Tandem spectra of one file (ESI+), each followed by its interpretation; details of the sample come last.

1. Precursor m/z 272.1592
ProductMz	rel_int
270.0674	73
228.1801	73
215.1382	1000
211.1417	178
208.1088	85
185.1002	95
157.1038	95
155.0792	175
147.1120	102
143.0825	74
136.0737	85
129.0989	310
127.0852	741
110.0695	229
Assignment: Likely formula C12H21N3O4 ([M+H]+, ion C12H22N3O4+). tR 1.9 min.
Fragment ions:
- 110.0695 C5H8N3+
- 127.0852 C6H11N2O+
- 136.0737 C8H10NO+
- 147.1120 C6H15N2O2+
- 211.1417 C11H19N2O2+
- 215.1382 C10H19N2O3+
Ranked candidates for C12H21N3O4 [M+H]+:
- 0.20 Gly-Pro-Val, CC(C)C(NC(=O)C1CCCN1C(=O)CN)C(=O)O
- 0.80 not listed

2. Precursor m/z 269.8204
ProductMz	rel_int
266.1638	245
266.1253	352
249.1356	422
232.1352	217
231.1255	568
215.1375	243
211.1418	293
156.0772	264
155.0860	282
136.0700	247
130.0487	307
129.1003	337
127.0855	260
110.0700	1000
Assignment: Not annotated. tR 2.0 min.

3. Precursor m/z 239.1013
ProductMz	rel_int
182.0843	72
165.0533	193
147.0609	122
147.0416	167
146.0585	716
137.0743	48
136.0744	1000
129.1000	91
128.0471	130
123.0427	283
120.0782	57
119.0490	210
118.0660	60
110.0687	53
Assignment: Likely Gly-Tyr, NCC(=O)NC(Cc1ccc(O)cc1)C(=O)O or a close isomer (C11H14N2O4, [M+H]+). Class: Carboxylic acids and derivatives. tR 1.8 min.
Fragment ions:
- 119.0490 C8H7O+
- 123.0427 C7H7O2+
- 136.0744 C8H10NO+
- 146.0585 C9H8NO+
- 165.0533 C9H9O3+
Ranked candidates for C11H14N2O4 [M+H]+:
- 0.90 Gly-Tyr, NCC(=O)NC(Cc1ccc(O)cc1)C(=O)O
- 0.10 not listed

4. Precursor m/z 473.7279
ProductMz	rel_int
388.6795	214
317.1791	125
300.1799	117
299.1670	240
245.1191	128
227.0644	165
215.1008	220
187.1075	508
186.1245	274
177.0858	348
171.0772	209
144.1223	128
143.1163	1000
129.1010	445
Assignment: Not annotated. tR 2.0 min.

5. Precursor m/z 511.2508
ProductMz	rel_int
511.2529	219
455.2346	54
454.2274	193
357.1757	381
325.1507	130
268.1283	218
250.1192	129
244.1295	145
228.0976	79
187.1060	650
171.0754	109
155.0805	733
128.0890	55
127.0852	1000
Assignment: Tentatively CC(NC(=O)C1CCCN1C(=O)CNC(=O)C1CC(O)CN1C(=O)C1CCCN1C(=O)CN)C(=O)O or a related isomer (C22H34N6O8, [M+H]+). tR 1.8 min.
Fragment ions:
- 127.0852 C6H11N2O+
- 155.0805 C7H11N2O2+
- 171.0754 C7H11N2O3+
- 187.1060 C8H15N2O3+
- 268.1283 C12H18N3O4+
- 325.1507 C19H21N2O3+
- 454.2274 C20H32N5O7+
- 511.2529 C22H35N6O8+ precursor
Ranked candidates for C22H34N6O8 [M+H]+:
- 0.57 CC(NC(=O)C1CCCN1C(=O)CNC(=O)C1CC(O)CN1C(=O)C1CCCN1C(=O)CN)C(=O)O
- 0.43 not listed

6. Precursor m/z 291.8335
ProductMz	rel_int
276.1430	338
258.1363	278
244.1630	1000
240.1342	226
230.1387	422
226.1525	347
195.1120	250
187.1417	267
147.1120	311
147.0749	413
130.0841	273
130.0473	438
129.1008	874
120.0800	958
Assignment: Not annotated. tR 1.9 min.

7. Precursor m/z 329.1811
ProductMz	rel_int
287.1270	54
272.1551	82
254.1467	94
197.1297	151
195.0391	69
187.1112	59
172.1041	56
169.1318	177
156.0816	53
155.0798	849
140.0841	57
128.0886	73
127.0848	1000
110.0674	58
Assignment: Likely formula C14H24N4O5 ([M+H]+, ion C14H25N4O5+). A better scan would help confirm this. tR 1.9 min.
Fragment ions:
- 127.0848 C6H11N2O+
- 155.0798 C7H11N2O2+
- 169.1318 C9H17N2O+
- 254.1467 C12H20N3O3+

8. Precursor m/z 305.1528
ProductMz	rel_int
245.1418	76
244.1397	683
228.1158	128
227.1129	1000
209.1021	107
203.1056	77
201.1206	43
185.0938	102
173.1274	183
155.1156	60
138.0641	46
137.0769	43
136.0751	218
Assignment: Formula candidates: C13H25N2O4S+ 0.22. tR 1.9 min.

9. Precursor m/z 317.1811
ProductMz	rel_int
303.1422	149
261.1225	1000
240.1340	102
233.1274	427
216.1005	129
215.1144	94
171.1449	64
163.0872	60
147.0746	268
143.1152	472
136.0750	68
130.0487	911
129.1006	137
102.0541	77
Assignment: Likely formula C13H24N4O5 ([M+H]+, ion C13H25N4O5+). tR 1.8 min.

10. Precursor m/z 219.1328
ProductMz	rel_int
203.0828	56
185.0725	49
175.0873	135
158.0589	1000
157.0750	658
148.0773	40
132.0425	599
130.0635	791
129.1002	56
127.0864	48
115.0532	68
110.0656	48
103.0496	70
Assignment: Ion formula C9H19N2O4+; adduct and structure open. Much of the strong signal is not assigned to this ion. tR 2.0 min.

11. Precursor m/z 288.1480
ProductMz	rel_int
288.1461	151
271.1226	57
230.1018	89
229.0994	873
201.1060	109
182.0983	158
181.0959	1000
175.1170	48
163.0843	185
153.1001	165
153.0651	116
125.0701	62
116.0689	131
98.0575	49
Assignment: Likely formula C11H21N5O2S ([M+H]+, ion C11H22N5O2S+). tR 1.9 min.
Fragment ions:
- 116.0689 C5H10NO2+
- 125.0701 C6H9N2O+
- 153.0651 C7H9N2O2+
- 153.1001 C6H11N5+•
- 175.1170 C6H15N4O2+
- 181.0959 C9H13N2O2+
- 229.0994 C10H17N2O2S+
- 288.1461 C11H22N5O2S+ precursor
Ranked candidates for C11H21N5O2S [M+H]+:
- 0.20 CSCCC1NC(=O)C(CCCNC(=N)N)NC1=O (in silico)
- 0.80 not listed

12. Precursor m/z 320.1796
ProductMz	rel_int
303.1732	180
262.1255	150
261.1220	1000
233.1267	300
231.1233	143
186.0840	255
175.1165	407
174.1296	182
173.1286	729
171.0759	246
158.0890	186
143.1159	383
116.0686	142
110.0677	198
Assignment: Ion formula probably C13H26N3O6+. This spectrum alone may not be enough to confirm it. tR 2.0 min.

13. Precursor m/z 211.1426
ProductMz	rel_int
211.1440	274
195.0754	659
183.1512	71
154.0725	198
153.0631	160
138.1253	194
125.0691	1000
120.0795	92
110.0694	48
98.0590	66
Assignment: Tentatively Cyclo(proline-leucine), CC(C)CC1NC(=O)C2CCCN2C1=O or a related isomer (C11H18N2O2, [M+H]+). tR 1.9 min.
Fragment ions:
- 98.0590 C5H8NO+
- 120.0795 C8H10N+
- 125.0691 C6H9N2O+
- 154.0725 C7H10N2O2+•
- 211.1440 C11H19N2O2+ precursor
Ranked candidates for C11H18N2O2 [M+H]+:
- 0.70 Cyclo(proline-leucine), CC(C)CC1NC(=O)C2CCCN2C1=O
- 0.30 not listed

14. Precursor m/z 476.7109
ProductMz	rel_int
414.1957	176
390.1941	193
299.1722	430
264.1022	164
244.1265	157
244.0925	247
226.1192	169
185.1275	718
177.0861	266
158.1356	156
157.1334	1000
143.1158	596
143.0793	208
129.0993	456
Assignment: Small ions: 157.1334 C8H17N2O+. tR 2.1 min.

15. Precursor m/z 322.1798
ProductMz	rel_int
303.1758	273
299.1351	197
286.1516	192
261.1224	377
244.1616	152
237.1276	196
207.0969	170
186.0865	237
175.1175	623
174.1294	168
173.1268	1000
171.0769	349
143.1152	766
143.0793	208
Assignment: Unknown. tR 1.9 min.

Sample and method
Instrument: maXis
Method: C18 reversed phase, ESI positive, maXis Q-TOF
Medium: BHI liquid medium
Run type: medium control
Dataset: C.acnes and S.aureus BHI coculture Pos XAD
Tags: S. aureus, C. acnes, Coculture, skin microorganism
